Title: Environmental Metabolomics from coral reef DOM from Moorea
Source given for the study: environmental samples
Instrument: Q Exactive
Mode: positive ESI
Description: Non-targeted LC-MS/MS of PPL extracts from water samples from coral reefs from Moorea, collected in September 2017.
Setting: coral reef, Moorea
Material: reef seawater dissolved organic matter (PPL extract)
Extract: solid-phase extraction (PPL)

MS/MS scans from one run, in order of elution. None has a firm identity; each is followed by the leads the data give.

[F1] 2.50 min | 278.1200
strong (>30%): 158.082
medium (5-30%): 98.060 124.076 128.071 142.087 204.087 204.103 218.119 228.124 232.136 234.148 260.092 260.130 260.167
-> By mass alone: 142.087 C7H12NO2+, 128.071 C6H10NO2+, 124.076 C7H10NO+, 98.060 C5H8NO+.

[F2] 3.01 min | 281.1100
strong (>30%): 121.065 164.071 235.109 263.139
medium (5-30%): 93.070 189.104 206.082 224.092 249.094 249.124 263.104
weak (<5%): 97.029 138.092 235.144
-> By mass alone: 121.065 C8H9O+, 93.070 C7H9+.

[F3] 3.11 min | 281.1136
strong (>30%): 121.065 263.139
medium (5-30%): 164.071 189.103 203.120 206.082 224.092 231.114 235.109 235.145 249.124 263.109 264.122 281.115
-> Best ion formula, uncertain: C13H17N2O5+.
Peak assignments: 121.065 = C8H9O+; 164.071 = C9H10NO2+; 189.103 = C11H13N2O+ loss of C2H4O4; 206.082 = C11H12NO3+ loss of C2H5NO2; 224.092 = C11H14NO4+ loss of C2H3NO; 235.109 = C12H15N2O3+ loss of CH2O2; 281.115 = C13H17N2O5+ (precursor)

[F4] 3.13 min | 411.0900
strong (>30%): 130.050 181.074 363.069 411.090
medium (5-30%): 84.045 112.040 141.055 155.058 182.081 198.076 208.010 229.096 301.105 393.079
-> Losses from the precursor: H2O to 393.079, C8H13NO5 to 208.010. By mass alone: 141.055 C7H9O3+, 130.050 C5H8NO3+, 112.040 C5H6NO2+, 84.045 C4H6NO+. Ranked ion formulas (unconfirmed): C14H23N2O8S2+, score 0.21.

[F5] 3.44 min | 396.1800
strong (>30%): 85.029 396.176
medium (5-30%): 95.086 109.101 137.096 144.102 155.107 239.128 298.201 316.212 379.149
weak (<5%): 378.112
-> By mass alone: 155.107 C9H15O2+, 144.102 C7H14NO2+, 137.096 C9H13O+, 109.101 C8H13+, 95.086 C7H11+, 85.029 C4H5O2+. Ranked ion formulas (unconfirmed): C16H31NO8P+, score 0.16.

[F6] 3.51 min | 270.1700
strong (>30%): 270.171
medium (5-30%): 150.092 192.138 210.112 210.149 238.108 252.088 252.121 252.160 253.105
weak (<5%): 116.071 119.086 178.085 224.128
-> Best ion formula, uncertain: C14H24NO4+.
Peak assignments: 116.071 = C5H10NO2+; 119.086 = C9H11+; 150.092 = C9H12NO+; 192.138 = C12H18NO+ loss of C2H6O3; 210.112 = C11H16NO3+ loss of C3H8O; 210.149 = C12H20NO2+ loss of C2H4O2; 224.128 = C12H18NO3+ loss of C2H6O; 252.160 = C14H22NO3+ loss of H2O; 270.171 = C14H24NO4+ (precursor)

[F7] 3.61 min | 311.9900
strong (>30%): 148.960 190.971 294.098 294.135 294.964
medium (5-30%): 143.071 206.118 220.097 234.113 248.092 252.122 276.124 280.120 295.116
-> Losses from the precursor: NH3 to 294.964.

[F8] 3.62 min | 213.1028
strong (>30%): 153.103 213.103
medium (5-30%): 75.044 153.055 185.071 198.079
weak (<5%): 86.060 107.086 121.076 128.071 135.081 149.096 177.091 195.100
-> C13H13N2O+; most likely C13H12N2O as [M+H]+. No structure assigned.
